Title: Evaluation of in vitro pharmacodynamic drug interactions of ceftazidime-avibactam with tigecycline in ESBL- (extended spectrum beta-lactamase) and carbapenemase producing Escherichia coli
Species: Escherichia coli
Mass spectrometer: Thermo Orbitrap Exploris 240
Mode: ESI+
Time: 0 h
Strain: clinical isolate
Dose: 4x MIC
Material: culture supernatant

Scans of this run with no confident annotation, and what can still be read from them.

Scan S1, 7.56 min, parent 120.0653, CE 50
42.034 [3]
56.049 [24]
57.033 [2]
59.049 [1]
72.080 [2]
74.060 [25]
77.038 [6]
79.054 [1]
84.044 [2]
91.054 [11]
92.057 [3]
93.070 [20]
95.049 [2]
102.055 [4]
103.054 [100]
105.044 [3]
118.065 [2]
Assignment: Ion formula C4H10NO3+; adduct and structure open. The spectrum may be mixed.

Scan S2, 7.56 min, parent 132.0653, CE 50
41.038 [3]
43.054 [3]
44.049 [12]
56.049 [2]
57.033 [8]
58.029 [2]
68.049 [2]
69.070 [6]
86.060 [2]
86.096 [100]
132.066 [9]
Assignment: Ion formula C5H10NO3+; adduct and structure open. Some main peaks are unassigned, so the spectrum may be mixed. The spectrum may be mixed.

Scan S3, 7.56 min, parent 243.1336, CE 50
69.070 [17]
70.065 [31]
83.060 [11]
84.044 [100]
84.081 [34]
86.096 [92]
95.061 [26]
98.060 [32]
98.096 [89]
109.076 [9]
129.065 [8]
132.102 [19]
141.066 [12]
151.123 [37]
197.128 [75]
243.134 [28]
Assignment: Ion formula C11H19N2O4+; adduct and structure open. Likely class: Carboxylic acids and derivatives. A better scan would help confirm this.
Peak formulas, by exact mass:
  243.134 = C11H19N2O4+ (precursor)
  197.128 = C10H17N2O2+ (loss of CH2O2)
  151.123 = C9H15N2+ (loss of C2H4O4)
  141.066 = C6H9N2O2+
  132.102 = C6H14NO2+
  129.065 = C5H9N2O2+
  109.076 = C6H9N2+
  98.096 = C6H12N+
  98.060 = C5H8NO+
  95.061 = C5H7N2+
  86.096 = C5H12N+
  84.081 = C5H10N+
  84.044 = C4H6NO+
  83.060 = C4H7N2+
  70.065 = C4H8N+
  69.070 = C5H9+

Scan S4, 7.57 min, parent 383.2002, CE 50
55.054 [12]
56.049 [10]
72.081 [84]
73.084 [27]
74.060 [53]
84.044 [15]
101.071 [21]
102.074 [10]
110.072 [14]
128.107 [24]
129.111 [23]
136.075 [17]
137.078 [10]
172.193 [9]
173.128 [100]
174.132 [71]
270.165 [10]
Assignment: Ion C18H28N3O6+, likely [M+H]+ of C18H27N3O6; structure open. The selected precursor is its M+1 isotope peak.

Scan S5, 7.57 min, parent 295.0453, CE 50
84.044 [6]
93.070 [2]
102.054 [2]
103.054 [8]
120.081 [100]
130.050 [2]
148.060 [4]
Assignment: Low-mass fragments fit 103.054 C8H7+, 84.044 C4H6NO+. Formula: undetermined. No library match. The spectrum may be mixed.

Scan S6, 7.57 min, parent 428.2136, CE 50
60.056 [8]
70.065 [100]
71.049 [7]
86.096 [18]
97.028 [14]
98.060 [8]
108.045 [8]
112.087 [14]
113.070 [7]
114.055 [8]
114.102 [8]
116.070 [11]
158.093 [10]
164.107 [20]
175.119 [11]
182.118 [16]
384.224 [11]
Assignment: Mass differences fit CO2 to 384.224. Low-mass fragments fit 116.070 C5H10NO2+, 113.070 C5H9N2O+, 112.087 C5H10N3+, 98.060 C5H8NO+, 97.028 C5H5O2+, 86.096 C5H12N+, 71.049 C4H7O+, 70.065 C4H8N+. Often a marker: 86.096 (leucine or isoleucine immonium), 70.065 (proline immonium); isomers are possible. Formula candidates: C18H30N5O7+ (score 0.46, explains 74%). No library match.

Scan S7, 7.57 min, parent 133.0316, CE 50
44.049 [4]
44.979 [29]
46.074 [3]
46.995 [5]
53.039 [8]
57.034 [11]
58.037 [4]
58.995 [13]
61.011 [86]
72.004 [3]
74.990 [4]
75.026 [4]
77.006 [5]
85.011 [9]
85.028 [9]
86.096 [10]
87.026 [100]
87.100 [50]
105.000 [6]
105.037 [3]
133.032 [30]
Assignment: Ion C5H9O2S+, likely [M+H]+ of C5H8O2S; structure open. The spectrum may be mixed.
Chance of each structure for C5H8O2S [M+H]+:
  0.19 3-methylsulfanyloxolan-2-one, CSC1CCOC1=O
  0.81 something else
Peak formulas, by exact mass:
  133.032 = C5H9O2S+ (precursor)
  105.000 = C3H5O2S+ (loss of C2H4)
  87.026 = C4H7S+ (loss of CH2O2)
  85.028 = C4H5O2+ (loss of CH4S)
  85.011 = C4H5S+ (loss of CH4O2)
  77.006 = C2H5OS+ (loss of C3H4O)
  75.026 = C3H7S+ (loss of C2H2O2)
  74.990 = C2H3OS+ (loss of C3H6O)
  61.011 = C2H5S+ (loss of C3H4O2)
  58.995 = C2H3S+ (loss of C3H6O2)
  57.034 = C3H5O+ (loss of C2H4OS)
  53.039 = C4H5+ (loss of CH4O2S)
  46.995 = CH3S+ (loss of C4H6O2)
  44.979 = CHS+ (loss of C4H8O2)

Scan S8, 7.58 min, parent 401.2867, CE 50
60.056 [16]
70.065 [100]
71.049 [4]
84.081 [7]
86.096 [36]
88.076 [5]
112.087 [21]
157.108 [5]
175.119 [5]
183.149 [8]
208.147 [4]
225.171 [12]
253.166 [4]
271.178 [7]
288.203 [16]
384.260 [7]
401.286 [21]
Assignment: [M+H]+ of C18H36N6O4; a weak lead is Arg-Ile-Ile, CCC(C)C(NC(=O)C(NC(=O)C(N)CCCN=C(N)N)C(C)CC)C(=O)O or something close to it. Likely class: Polypeptides.
Chance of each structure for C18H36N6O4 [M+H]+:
  0.11 Arg-Ile-Ile, CCC(C)C(NC(=O)C(NC(=O)C(N)CCCN=C(N)N)C(C)CC)C(=O)O
  0.05 Arg-Leu-Leu, CC(C)CC(NC(=O)C(CC(C)C)NC(=O)C(N)CCCN=C(N)N)C(=O)O
  0.04 Arg-Leu-Ile, CCC(C)C(NC(=O)C(CC(C)C)NC(=O)C(N)CCCN=C(N)N)C(=O)O
  0.80 something else
Peak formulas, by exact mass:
  401.286 = C18H37N6O4+ (precursor)
  384.260 = C18H34N5O4+ (loss of NH3)
  288.203 = C12H26N5O3+
  225.171 = C11H21N4O+
  183.149 = C10H19N2O+
  175.119 = C6H15N4O2+
  157.108 = C6H13N4O+
  112.087 = C5H10N3+
  88.076 = C4H10NO+
  86.096 = C5H12N+
  84.081 = C5H10N+
  71.049 = C4H7O+
  70.065 = C4H8N+

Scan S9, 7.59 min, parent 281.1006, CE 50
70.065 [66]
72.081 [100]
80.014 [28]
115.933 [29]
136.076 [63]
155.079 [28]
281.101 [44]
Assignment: Ion C13H14N4NaO2+, likely [M+Na]+ of C13H14N4O2; structure open. A better scan would help confirm this.
Chance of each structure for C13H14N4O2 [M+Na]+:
  0.34 1-[2-(dimethylamino)ethyl]chromeno[3,4-d]triazol-4-one, CN(C)CCn1nnc2c(=O)oc3ccccc3c21
  0.66 something else
Peak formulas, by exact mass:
  281.101 = C13H14N4NaO2+ (precursor)
  136.076 = C8H10NO+
  80.014 = C4H2NO+
  72.081 = C4H10N+
  70.065 = C4H8N+

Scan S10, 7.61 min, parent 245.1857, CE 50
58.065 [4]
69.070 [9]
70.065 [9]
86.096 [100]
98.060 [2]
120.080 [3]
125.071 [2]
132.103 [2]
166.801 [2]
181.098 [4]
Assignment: [M+H]+ of C12H24N2O3; a weak lead is H-Leu-Ile-OH, CCC(C)C(NC(=O)C(N)CC(C)C)C(=O)O or something close to it. Likely class: Carboxylic acids and derivatives.
Peak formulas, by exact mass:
  86.096 = C5H12N+
  70.065 = C4H8N+
  69.070 = C5H9+
  58.065 = C3H8N+

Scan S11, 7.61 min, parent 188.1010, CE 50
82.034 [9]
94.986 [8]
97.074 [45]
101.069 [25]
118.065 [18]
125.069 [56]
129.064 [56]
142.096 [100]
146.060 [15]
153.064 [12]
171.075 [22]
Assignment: Mass differences fit NH3 to 171.075, H2O + NH3 to 153.064, CH2O2 to 142.096. Formula: undetermined. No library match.

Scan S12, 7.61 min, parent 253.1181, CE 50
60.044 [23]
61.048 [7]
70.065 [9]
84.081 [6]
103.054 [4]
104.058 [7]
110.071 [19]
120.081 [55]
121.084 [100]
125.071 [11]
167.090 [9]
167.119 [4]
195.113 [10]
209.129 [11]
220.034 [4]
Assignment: Ion formula C12H17N2O4+; adduct and structure open. Some main peaks are unassigned, so the spectrum may be mixed.

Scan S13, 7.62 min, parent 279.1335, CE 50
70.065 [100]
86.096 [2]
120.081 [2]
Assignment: Ion formula probably C14H19N2O4+.
Chance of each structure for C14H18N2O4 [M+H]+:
  0.44 prolyltyrosine, O=C(O)C(Cc1ccc(O)cc1)NC(=O)C1CCCN1
  0.56 something else
Peak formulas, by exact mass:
  70.065 = C4H8N+

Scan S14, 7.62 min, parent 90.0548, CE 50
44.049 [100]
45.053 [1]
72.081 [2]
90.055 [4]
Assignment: Tentatively Alanine, CC(N)C(=O)O (C3H7NO2, [M+H]+). Likely class: Carboxylic acids and derivatives.
Chance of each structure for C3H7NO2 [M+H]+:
  0.51 Alanine, CC(N)C(=O)O
  0.13 Sarcosine, CNCC(=O)O
  0.36 something else
Peak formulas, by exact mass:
  90.055 = C3H8NO2+ (precursor)
  44.049 = C2H6N+ (loss of CH2O2)

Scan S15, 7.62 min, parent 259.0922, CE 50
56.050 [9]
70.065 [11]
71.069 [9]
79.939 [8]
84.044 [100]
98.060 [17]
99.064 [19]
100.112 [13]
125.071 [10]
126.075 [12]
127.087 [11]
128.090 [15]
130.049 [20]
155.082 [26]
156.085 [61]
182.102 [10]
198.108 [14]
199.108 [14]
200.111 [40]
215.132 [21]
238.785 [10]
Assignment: Ion formula C10H15N2O6+; adduct and structure open. A better scan would help confirm this. The spectrum may be mixed.
Peak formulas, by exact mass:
  155.082 = C7H11N2O2+
  130.049 = C5H8NO3+
  127.087 = C6H11N2O+
  125.071 = C6H9N2O+
  98.060 = C5H8NO+
  84.044 = C4H6NO+
  70.065 = C4H8N+
  56.050 = C3H6N+

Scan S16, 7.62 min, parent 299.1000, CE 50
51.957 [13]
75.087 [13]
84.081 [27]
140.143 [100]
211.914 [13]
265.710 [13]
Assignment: [M+K]+ of C11H20N2O5; a weak lead is Isoleucylglutamate, CCC(C)C(N)C(=O)NC(CCC(=O)O)C(=O)O or something close to it. Likely class: Carboxylic acids and derivatives. Another ion of the same compound would help confirm this.
Peak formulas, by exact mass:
  140.143 = C9H18N+
  84.081 = C5H10N+
